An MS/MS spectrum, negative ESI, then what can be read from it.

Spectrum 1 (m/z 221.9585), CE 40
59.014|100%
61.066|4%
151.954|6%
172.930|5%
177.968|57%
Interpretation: Reads as inorganic or metal-containing ion. This scan alone may not settle the call. (p = 0.78). It comes off at 64 s.

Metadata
Mass spectrometer: Thermo Q Exactive HF hybrid Orbitrap
Preparation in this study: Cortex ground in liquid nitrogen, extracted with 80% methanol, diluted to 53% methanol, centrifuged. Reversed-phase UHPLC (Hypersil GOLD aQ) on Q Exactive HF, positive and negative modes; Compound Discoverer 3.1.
Sample: run type: pooled QC; material: Brain cortex; chromatography: Reversed phase; Thermo Hypersil GOLD aQ (100 x 2.1mm,1.9um)
Dataset: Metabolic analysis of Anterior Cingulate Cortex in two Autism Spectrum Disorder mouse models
